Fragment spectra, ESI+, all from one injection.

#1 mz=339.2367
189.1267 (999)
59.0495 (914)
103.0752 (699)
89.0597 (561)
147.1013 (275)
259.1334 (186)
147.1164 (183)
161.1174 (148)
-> C16H35O7+; most likely C16H34O7 as [M+H]+. No structure assigned. (p = 0.93). RT = 3.7 min.
Peak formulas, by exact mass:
m/z 161.1174 C8H17O3+
m/z 147.1164 C11H15+
m/z 147.1013 C7H15O3+
m/z 103.0752 C5H11O2+
m/z 89.0597 C4H9O2+
m/z 59.0495 C3H7O+

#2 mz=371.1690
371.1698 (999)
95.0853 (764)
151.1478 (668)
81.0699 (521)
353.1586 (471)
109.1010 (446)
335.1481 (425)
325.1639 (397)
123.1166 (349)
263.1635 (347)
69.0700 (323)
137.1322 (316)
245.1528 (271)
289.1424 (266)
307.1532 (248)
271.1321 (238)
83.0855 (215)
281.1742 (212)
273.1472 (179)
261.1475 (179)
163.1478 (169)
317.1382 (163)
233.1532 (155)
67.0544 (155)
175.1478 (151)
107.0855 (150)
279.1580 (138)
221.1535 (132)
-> Tentatively C=CCCCCCCCCC1CC2(OC(=O)C(O)C2(O)C(=O)O)C(=O)O1 or a related isomer (C18H26O8, [M+H]+). (p = 0.56). RT = 5.5 min.
Possible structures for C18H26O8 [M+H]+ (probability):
C=CCCCCCCCCC1CC2(OC(=O)C(O)C2(O)C(=O)O)C(=O)O1: 56%
none of these: 44%
Peak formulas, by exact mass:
m/z 371.1698 precursor
m/z 353.1586 C18H25O7+ (loss of H2O)
m/z 335.1481 C18H23O6+ (loss of 2 H2O)
m/z 325.1639 C17H25O6+ (loss of CH2O2)
m/z 317.1382 C18H21O5+ (loss of 3 H2O)
m/z 307.1532 C17H23O5+ (loss of CH2O2 + H2O)
m/z 289.1424 C17H21O4+ (loss of CH6O4)
m/z 281.1742 C16H25O4+ (loss of C2H2O4)
m/z 279.1580 C16H23O4+ (loss of C2H4O4)
m/z 273.1472 C17H21O3+ (loss of CH6O5)
m/z 271.1321 C17H19O3+
m/z 263.1635 C16H23O3+
m/z 261.1475 C16H21O3+
m/z 245.1528 C16H21O2+
m/z 233.1532 C15H21O2+
m/z 221.1535 C14H21O2+
m/z 175.1478 C13H19+
m/z 163.1478 C12H19+
m/z 151.1478 C11H19+
m/z 137.1322 C10H17+
m/z 123.1166 C9H15+
m/z 109.1010 C8H13+
m/z 107.0855 C8H11+
m/z 95.0853 C7H11+
m/z 83.0855 C6H11+
m/z 81.0699 C6H9+
m/z 69.0700 C5H9+
m/z 67.0544 C5H7+

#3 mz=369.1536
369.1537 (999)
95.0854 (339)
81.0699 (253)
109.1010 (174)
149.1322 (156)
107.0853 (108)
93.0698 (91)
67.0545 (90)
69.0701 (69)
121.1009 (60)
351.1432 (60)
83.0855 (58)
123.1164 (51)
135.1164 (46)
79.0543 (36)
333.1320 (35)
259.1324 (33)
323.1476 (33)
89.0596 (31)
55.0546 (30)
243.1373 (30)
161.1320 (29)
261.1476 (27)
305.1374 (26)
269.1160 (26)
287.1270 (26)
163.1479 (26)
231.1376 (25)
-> Best ion formula, uncertain: C18H25O8+. Another ion of the same compound would help confirm this. (p = 0.77). RT = 4.0 min.
Peak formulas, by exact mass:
m/z 369.1537 precursor
m/z 351.1432 C18H23O7+ (loss of H2O)
m/z 333.1320 C18H21O6+ (loss of 2 H2O)
m/z 323.1476 C17H23O6+ (loss of CH2O2)
m/z 305.1374 C17H21O5+ (loss of CH2O2 + H2O)
m/z 287.1270 C17H19O4+ (loss of CH6O4)
m/z 269.1160 C17H17O3+
m/z 261.1476 C16H21O3+
m/z 259.1324 C16H19O3+
m/z 243.1373 C16H19O2+
m/z 231.1376 C15H19O2+
m/z 163.1479 C12H19+
m/z 161.1320 C12H17+
m/z 149.1322 C11H17+
m/z 135.1164 C10H15+
m/z 123.1164 C9H15+
m/z 121.1009 C9H13+
m/z 109.1010 C8H13+
m/z 107.0853 C8H11+
m/z 95.0854 C7H11+
m/z 93.0698 C7H9+
m/z 89.0596 C4H9O2+
m/z 83.0855 C6H11+
m/z 81.0699 C6H9+
m/z 79.0543 C6H7+
m/z 69.0701 C5H9+
m/z 67.0545 C5H7+
m/z 55.0546 C4H7+

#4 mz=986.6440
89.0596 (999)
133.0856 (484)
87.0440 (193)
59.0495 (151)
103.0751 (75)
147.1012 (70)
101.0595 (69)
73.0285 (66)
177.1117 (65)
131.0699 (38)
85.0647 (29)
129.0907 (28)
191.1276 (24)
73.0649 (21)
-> Low-mass fragments fit 89.0596 C4H9O2+, 87.0440 C4H7O2+, 73.0285 C3H5O2+, 59.0495 C3H7O+. Often a marker: 89.0596 (polyethylene glycol unit); isomers are possible. RT = 5.5 min

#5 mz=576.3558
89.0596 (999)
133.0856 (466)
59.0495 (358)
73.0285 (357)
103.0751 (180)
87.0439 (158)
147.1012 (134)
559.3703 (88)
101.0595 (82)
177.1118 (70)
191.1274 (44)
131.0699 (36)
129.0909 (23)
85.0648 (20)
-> C25H54NO13+; most likely C25H50O13 as [M+NH4]+. No structure assigned. A better scan would help confirm this. (p = 0.89). RT = 4.4 min.
Peak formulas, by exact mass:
m/z 191.1274 C9H19O4+
m/z 147.1012 C7H15O3+
m/z 103.0751 C5H11O2+
m/z 101.0595 C5H9O2+
m/z 89.0596 C4H9O2+
m/z 87.0439 C4H7O2+
m/z 73.0285 C3H5O2+
m/z 59.0495 C3H7O+

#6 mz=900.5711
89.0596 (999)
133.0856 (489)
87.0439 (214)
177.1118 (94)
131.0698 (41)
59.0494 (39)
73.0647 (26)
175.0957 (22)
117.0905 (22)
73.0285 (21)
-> Best ion formula, uncertain: C40H86NO20+. (p = 0.51). RT = 4.7 min.
Peak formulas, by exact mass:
m/z 131.0698 C6H11O3+
m/z 89.0596 C4H9O2+
m/z 87.0439 C4H7O2+

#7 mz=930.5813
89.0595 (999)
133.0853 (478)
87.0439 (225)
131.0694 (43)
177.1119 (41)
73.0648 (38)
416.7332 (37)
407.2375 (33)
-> Low-mass fragments fit 89.0595 C4H9O2+, 87.0439 C4H7O2+. Often a marker: 89.0595 (polyethylene glycol unit); isomers are possible. RT = 4.5 min

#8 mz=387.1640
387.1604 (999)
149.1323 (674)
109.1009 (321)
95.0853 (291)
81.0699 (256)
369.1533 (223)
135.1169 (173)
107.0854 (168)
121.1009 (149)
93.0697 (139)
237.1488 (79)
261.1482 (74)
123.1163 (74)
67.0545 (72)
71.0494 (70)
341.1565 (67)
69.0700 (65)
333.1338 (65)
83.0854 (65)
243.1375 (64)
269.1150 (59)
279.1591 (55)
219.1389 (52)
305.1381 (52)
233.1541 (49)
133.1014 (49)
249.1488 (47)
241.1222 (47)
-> C18H27O9+; most likely C18H26O9 as [M+H]+. No structure assigned. (p = 0.83). RT = 3.5 min.
Peak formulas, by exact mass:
m/z 387.1604 precursor
m/z 369.1533 C18H25O8+ (loss of H2O)
m/z 341.1565 C17H25O7+ (loss of CH2O2)
m/z 333.1338 C18H21O6+ (loss of 3 H2O)
m/z 305.1381 C17H21O5+ (loss of CH6O4)
m/z 279.1591 C16H23O4+
m/z 269.1150 C17H17O3+
m/z 261.1482 C16H21O3+
m/z 249.1488 C15H21O3+
m/z 243.1375 C16H19O2+
m/z 241.1222 C16H17O2+
m/z 237.1488 C14H21O3+
m/z 233.1541 C15H21O2+
m/z 219.1389 C14H19O2+
m/z 149.1323 C11H17+
m/z 135.1169 C10H15+
m/z 123.1163 C9H15+
m/z 121.1009 C9H13+
m/z 109.1009 C8H13+
m/z 107.0854 C8H11+
m/z 95.0853 C7H11+
m/z 93.0697 C7H9+
m/z 83.0854 C6H11+
m/z 81.0699 C6H9+
m/z 71.0494 C4H7O+
m/z 69.0700 C5H9+
m/z 67.0545 C5H7+

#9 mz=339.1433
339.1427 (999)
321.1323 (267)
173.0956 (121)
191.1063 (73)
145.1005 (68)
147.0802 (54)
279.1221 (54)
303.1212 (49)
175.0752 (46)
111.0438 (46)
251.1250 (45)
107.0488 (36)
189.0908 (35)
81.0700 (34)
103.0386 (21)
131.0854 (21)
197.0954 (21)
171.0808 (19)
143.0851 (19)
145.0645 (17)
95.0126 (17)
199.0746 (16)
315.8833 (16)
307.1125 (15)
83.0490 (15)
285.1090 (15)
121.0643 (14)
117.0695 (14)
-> Best ion formula, uncertain: C17H23O7+. (p = 0.61). RT = 2.8 min.
Peak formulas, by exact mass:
m/z 339.1427 precursor
m/z 321.1323 C17H21O6+ (loss of H2O)
m/z 303.1212 C17H19O5+ (loss of 2 H2O)
m/z 285.1090 C17H17O4+ (loss of 3 H2O)
m/z 279.1221 C15H19O5+ (loss of C2H4O2)
m/z 251.1250 C14H19O4+ (loss of C3H4O3)
m/z 197.0954 C14H13O+
m/z 191.1063 C12H15O2+
m/z 189.0908 C12H13O2+
m/z 175.0752 C11H11O2+
m/z 173.0956 C12H13O+
m/z 171.0808 C12H11O+
m/z 147.0802 C10H11O+
m/z 145.1005 C11H13+
m/z 145.0645 C10H9O+
m/z 143.0851 C11H11+
m/z 131.0854 C10H11+
m/z 121.0643 C8H9O+
m/z 117.0695 C9H9+
m/z 111.0438 C6H7O2+
m/z 107.0488 C7H7O+
m/z 103.0386 C4H7O3+
m/z 95.0126 C5H3O2+
m/z 83.0490 C5H7O+
m/z 81.0700 C6H9+

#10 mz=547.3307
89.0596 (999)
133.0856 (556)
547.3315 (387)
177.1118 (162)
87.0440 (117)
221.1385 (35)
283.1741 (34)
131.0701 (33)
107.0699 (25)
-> [M+H]+ of C24H50O13, probably dodecaethylene glycol, OCCOCCOCCOCCOCCOCCOCCOCCOCCOCCOCCOCCO. (p = 0.84). RT = 3.3 min.
Possible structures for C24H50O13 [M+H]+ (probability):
dodecaethylene glycol, OCCOCCOCCOCCOCCOCCOCCOCCOCCOCCOCCOCCO: 84%
none of these: 16%
Peak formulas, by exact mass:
m/z 547.3315 precursor
m/z 89.0596 C4H9O2+
m/z 87.0440 C4H7O2+

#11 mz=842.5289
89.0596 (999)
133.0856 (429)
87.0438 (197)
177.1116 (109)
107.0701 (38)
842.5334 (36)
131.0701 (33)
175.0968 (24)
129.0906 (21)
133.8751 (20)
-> Best ion formula, uncertain: C37H80NO19+. (p = 0.54). RT = 4.3 min.
Peak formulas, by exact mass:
m/z 842.5334 precursor
m/z 89.0596 C4H9O2+
m/z 87.0438 C4H7O2+

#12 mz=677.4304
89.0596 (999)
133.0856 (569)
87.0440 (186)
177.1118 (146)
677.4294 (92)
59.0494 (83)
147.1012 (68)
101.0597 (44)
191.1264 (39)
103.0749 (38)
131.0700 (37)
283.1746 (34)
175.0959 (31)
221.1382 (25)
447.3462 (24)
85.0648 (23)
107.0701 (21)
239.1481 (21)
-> Best ion formula, uncertain: C31H65O15+. Class: Organooxygen compounds. (p = 0.69). RT = 4.5 min.
Peak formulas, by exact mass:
m/z 677.4294 precursor
m/z 147.1012 C7H15O3+
m/z 101.0597 C5H9O2+
m/z 89.0596 C4H9O2+
m/z 87.0440 C4H7O2+
m/z 59.0494 C3H7O+

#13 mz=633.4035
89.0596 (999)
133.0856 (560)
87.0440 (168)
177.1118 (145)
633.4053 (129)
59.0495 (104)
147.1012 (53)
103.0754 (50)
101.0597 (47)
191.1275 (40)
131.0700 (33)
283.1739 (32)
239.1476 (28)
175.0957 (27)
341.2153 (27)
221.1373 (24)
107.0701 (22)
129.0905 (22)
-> Best ion formula, uncertain: C29H61O14+. Class: Organooxygen compounds. (p = 0.72). RT = 4.4 min.
Peak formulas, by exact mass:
m/z 633.4053 precursor
m/z 191.1275 C9H19O4+
m/z 147.1012 C7H15O3+
m/z 103.0754 C5H11O2+
m/z 101.0597 C5H9O2+
m/z 89.0596 C4H9O2+
m/z 87.0440 C4H7O2+
m/z 59.0495 C3H7O+

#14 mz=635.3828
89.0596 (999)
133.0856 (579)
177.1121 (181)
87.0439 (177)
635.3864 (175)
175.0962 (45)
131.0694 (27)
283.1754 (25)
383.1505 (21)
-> [M+H]+ of C28H58O15, probably HO-PEG14-OH, OCCOCCOCCOCCOCCOCCOCCOCCOCCOCCOCCOCCOCCOCCO. Class: Organooxygen compounds. A better scan would help confirm this. (p = 0.77). RT = 3.6 min.
Possible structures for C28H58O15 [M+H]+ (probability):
HO-PEG14-OH, OCCOCCOCCOCCOCCOCCOCCOCCOCCOCCOCCOCCOCCOCCO: 77%
none of these: 23%
Peak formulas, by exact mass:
m/z 635.3864 precursor
m/z 175.0962 C8H15O4+
m/z 89.0596 C4H9O2+
m/z 87.0439 C4H7O2+

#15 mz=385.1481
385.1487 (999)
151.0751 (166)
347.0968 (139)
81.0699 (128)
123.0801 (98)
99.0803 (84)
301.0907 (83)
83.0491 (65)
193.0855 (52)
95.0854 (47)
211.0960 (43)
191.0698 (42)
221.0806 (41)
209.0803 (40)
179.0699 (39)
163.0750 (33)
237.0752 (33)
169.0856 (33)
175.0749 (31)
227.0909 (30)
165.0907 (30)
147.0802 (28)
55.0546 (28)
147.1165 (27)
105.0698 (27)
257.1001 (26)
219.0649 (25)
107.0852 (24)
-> Best ion formula, uncertain: C18H25O9+. (p = 0.77). RT = 3.7 min.
Peak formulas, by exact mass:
m/z 385.1487 precursor
m/z 301.0907 C13H17O8+ (loss of C5H8O)
m/z 257.1001 C12H17O6+
m/z 237.0752 C12H13O5+
m/z 227.0909 C11H15O5+
m/z 221.0806 C12H13O4+
m/z 219.0649 C12H11O4+
m/z 211.0960 C11H15O4+
m/z 209.0803 C11H13O4+
m/z 193.0855 C11H13O3+
m/z 191.0698 C11H11O3+
m/z 179.0699 C10H11O3+
m/z 175.0749 C11H11O2+
m/z 169.0856 C9H13O3+
m/z 165.0907 C10H13O2+
m/z 163.0750 C10H11O2+
m/z 151.0751 C9H11O2+
m/z 147.1165 C11H15+
m/z 147.0802 C10H11O+
m/z 123.0801 C8H11O+
m/z 107.0852 C8H11+
m/z 105.0698 C8H9+
m/z 99.0803 C6H11O+
m/z 95.0854 C7H11+
m/z 83.0491 C5H7O+
m/z 81.0699 C6H9+
m/z 55.0546 C4H7+

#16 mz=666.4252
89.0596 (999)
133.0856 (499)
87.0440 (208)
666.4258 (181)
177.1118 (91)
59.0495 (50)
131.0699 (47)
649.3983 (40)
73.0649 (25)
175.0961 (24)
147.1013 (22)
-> C29H64NO15+; most likely C29H60O15 as [M+NH4]+. No structure assigned. (p = 0.83). RT = 3.9 min.
Possible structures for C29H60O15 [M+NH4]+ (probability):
COCCOCCOCCOCCOCCOCCOCCOCCOCCOCCOCCOCCOCCOCCO: 16%
OCCOCCOCCOCCOCCOCCOCCCOCCOCCOCCOCCOCCOCCOCCO (in silico): 6%
none of these: 78%
Peak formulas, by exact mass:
m/z 666.4258 precursor
m/z 131.0699 C6H11O3+
m/z 89.0596 C4H9O2+
m/z 87.0440 C4H7O2+
m/z 59.0495 C3H7O+

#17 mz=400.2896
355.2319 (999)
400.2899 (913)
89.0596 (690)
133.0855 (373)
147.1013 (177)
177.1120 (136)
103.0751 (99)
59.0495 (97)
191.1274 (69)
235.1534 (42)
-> Best ion formula, uncertain: C18H42NO8+. (p = 0.51). RT = 3.0 min.
Peak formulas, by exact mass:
m/z 400.2899 precursor
m/z 355.2319 C16H35O8+ (loss of C2H7N)
m/z 191.1274 C9H19O4+
m/z 147.1013 C7H15O3+
m/z 103.0751 C5H11O2+
m/z 89.0596 C4H9O2+
m/z 59.0495 C3H7O+

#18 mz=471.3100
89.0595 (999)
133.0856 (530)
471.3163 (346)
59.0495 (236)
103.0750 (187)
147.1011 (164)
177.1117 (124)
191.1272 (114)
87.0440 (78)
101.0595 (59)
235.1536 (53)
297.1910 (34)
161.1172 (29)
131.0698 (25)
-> Low-mass fragments fit 89.0595 C4H9O2+, 87.0440 C4H7O2+, 59.0495 C3H7O+. Often a marker: 89.0595 (polyethylene glycol unit); isomers are possible. RT = 4.3 min

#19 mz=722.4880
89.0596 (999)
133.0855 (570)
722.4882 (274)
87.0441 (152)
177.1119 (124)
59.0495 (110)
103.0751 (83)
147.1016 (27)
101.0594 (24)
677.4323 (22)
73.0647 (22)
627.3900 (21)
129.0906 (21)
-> Low-mass fragments fit 89.0596 C4H9O2+, 87.0441 C4H7O2+, 59.0495 C3H7O+. Often a marker: 89.0596 (polyethylene glycol unit); isomers are possible. RT = 4.5 min

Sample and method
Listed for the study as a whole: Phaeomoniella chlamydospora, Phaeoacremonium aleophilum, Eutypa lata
Acquired on: Q Exactive
Sample: material: fungal culture extract
Title: Fungal Siderophores
